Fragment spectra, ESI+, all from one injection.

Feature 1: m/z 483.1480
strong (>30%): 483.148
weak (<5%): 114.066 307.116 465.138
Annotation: Ion C20H28NaO12+, likely [M+Na]+ of C20H28O12; structure open. This scan alone may not settle the call. Collision energy 15.
Fragment ions: m/z 307.116 C14H20NaO6+ loss of C6H8O6 | m/z 465.138 C20H26NaO11+ loss of H2O | m/z 483.148 precursor

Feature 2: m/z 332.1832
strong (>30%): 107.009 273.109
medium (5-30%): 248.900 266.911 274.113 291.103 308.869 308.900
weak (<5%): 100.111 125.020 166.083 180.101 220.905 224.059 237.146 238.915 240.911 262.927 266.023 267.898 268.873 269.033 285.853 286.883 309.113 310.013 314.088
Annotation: Tentative composition C17H27NNaO4+. This ion alone may not settle the call. Collision energy 25.
Fragment ions: m/z 273.109 C14H18NaO4+ loss of C3H9N

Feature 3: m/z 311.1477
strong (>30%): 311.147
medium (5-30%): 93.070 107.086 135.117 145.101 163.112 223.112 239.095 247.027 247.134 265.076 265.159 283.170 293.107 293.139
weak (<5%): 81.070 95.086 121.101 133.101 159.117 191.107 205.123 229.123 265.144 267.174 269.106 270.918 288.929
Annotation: By mass alone: 163.112 C11H15O+, 159.117 C12H15+, 145.101 C11H13+, 135.117 C10H15+, 133.101 C10H13+, 121.101 C9H13+, 107.086 C8H11+, 95.086 C7H11+, 93.070 C7H9+, 81.070 C6H9+. Collision energy 30.

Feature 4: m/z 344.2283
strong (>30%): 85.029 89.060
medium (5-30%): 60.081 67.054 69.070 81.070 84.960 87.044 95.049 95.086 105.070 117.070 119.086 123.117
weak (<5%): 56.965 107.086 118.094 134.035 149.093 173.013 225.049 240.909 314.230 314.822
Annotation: Tentatively heptaethylene glycol, OCCOCCOCCOCCOCCOCCOCCO (C14H30O8, [M+NH4]+). Likely class: Organooxygen compounds. Collision energy 50.
Candidates for C14H30O8 [M+NH4]+, with the chance of each: heptaethylene glycol, OCCOCCOCCOCCOCCOCCOCCO, p=61% | none of these, p=39%
Fragment ions: m/z 67.054 C5H7+ | m/z 69.070 C5H9+ | m/z 81.070 C6H9+ | m/z 85.029 C4H5O2+ | m/z 87.044 C4H7O2+ | m/z 89.060 C4H9O2+ | m/z 95.049 C6H7O+ | m/z 95.086 C7H11+ | m/z 105.070 C8H9+ | m/z 107.086 C8H11+ | m/z 117.070 C9H9+ | m/z 119.086 C9H11+ | m/z 123.117 C9H15+

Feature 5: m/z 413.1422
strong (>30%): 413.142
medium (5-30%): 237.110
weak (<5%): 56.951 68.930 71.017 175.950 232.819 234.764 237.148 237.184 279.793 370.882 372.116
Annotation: Tentative composition C17H26NaO10+. Collision energy 10.
Fragment ions: m/z 237.110 C11H18NaO4+ loss of C6H8O6 | m/z 237.148 C14H21O3+ loss of C3H5NaO7 | m/z 413.142 precursor

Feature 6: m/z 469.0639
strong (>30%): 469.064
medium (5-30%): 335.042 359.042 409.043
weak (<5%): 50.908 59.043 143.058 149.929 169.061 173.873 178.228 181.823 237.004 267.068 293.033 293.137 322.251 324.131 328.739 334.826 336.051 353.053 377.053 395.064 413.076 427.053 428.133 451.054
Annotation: Neutral losses: H2O to 451.054, C2H2O to 427.053, C2H4O2 to 409.043, C6H8O6 to 293.033. By mass alone: 169.061 C7H9N2O3+. Candidate ion formulas, none certain: C20H13N4O10+ (score 0.11, explains 70%). Collision energy 10.

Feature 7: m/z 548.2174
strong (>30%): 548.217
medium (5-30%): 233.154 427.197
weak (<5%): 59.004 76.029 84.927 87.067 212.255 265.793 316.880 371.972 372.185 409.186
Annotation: Neutral losses: C6H8O6 to 372.185. Candidate ion formulas, none certain: C24H40NO9P2+ (score 0.32, explains 48%). Collision energy 10.

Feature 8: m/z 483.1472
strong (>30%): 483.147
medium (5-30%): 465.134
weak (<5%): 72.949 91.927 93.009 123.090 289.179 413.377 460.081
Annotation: The ion is C20H28NaO12+. This scan alone may not settle the call. Collision energy 15.

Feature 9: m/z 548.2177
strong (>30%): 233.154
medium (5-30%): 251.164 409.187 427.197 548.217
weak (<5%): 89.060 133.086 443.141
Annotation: Candidate ion formulas, none certain: C24H40NO9P2+ (score 0.70, explains 73%). If right, neutral C24H39NO9P2, [M+H]+. Assuming C24H40NO9P2+: fragment formulas: 251.164 C15H23O3+, 233.154 C15H21O2+. Collision energy 25.

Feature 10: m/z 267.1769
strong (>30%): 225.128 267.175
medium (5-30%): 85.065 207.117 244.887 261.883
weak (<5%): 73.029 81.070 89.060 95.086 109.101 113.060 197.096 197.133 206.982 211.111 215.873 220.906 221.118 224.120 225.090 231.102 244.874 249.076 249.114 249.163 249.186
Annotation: By mass alone: 95.086 C7H11+, 85.065 C5H9O+, 81.070 C6H9+. Collision energy 20.

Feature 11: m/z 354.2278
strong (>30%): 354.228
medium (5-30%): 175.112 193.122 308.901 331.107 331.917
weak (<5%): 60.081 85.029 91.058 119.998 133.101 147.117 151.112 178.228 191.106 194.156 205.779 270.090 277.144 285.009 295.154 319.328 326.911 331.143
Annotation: Tentative composition C19H32NO5+. This spectrum alone may not be enough to confirm it. Collision energy 20.

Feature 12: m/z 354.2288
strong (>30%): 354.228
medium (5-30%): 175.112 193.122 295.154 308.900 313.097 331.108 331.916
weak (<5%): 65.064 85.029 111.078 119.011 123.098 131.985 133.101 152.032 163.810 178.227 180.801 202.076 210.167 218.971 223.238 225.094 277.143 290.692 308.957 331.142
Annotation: By mass alone: 133.101 C10H13+, 85.029 C4H5O2+. Collision energy 20.

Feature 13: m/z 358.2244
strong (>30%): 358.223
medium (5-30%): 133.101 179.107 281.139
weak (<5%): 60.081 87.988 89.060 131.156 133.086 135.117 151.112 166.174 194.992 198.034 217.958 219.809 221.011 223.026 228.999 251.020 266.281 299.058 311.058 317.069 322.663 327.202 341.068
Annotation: By mass alone: 151.112 C10H15O+, 135.117 C10H15+, 133.101 C10H13+, 133.086 C6H13O3+, 89.060 C4H9O2+, 60.081 C3H10N+. Collision energy 20.

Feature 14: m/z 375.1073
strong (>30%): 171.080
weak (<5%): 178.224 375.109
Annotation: Tentative composition C19H19O8+. This scan alone may not settle the call. Collision energy 20.
Fragment ions: m/z 171.080 C12H11O+ | m/z 375.109 precursor

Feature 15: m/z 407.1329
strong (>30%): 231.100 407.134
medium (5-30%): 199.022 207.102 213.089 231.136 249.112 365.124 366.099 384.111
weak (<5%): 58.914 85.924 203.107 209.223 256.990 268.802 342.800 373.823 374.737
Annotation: Tentative composition C20H23O9+. This scan alone may not settle the call. Collision energy 20.

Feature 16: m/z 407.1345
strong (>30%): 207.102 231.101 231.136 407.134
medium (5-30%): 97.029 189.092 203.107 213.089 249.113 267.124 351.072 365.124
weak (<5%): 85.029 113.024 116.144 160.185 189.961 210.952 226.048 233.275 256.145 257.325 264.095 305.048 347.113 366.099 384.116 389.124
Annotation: The ion is C20H23O9+. This scan alone may not settle the call. Collision energy 20.
Fragment ions: m/z 85.029 C4H5O2+ | m/z 97.029 C5H5O2+ | m/z 113.024 C5H5O3+ | m/z 189.092 C12H13O2+ | m/z 203.107 C13H15O2+ | m/z 207.102 C12H15O3+ | m/z 249.113 C14H17O4+ loss of C6H6O5 | m/z 267.124 C14H19O5+ loss of C6H4O4 | m/z 347.113 C18H19O7+ loss of C2H4O2 | m/z 351.072 C16H15O9+ loss of C4H8 | m/z 365.124 C18H21O8+ loss of C2H2O | m/z 389.124 C20H21O8+ loss of H2O | m/z 407.134 precursor

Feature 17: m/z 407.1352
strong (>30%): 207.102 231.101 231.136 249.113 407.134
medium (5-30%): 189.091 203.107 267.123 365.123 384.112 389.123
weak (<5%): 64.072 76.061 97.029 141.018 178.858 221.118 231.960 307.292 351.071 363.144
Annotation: Tentative composition C20H23O9+. This scan alone may not settle the call. Collision energy 20.
Fragment ions: m/z 97.029 C5H5O2+ | m/z 141.018 C6H5O4+ | m/z 189.091 C12H13O2+ | m/z 203.107 C13H15O2+ | m/z 207.102 C12H15O3+ | m/z 221.118 C13H17O3+ loss of C7H6O6 | m/z 231.101 C14H15O3+ loss of C6H8O6 | m/z 249.113 C14H17O4+ loss of C6H6O5 | m/z 267.123 C14H19O5+ loss of C6H4O4 | m/z 351.071 C16H15O9+ loss of C4H8 | m/z 363.144 C19H23O7+ loss of CO2 | m/z 365.123 C18H21O8+ loss of C2H2O | m/z 389.123 C20H21O8+ loss of H2O | m/z 407.134 precursor

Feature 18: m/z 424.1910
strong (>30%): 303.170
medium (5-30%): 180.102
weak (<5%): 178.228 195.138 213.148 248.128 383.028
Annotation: Candidate ion formulas, none certain: C20H30N3O5S+ (score 0.12, explains 68%). Collision energy 20.

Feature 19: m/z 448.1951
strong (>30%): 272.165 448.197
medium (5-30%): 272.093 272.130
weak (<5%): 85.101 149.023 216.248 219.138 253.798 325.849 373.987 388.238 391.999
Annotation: Ion C23H30NO8+, likely [M+H]+ of C23H29NO8; structure open. Collision energy 20.
Candidates for C23H29NO8 [M+H]+, with the chance of each: CNCCC(Oc1ccc(OC2OC(C(=O)O)C(O)C(O)C2O)cc1C)c1ccccc1, p=26% | CN1CCC23CCCCC2C1C(=O)c1ccc(OC2OC(C(=O)O)C(O)C(O)C2O)cc13, p=4% | none of these, p=70%
Fragment ions: m/z 272.093 C15H14NO4+ loss of C8H16O4 | m/z 272.165 C17H22NO2+ loss of C6H8O6 | m/z 448.197 precursor

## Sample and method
Species named by the depositors: Homo sapiens
Dataset: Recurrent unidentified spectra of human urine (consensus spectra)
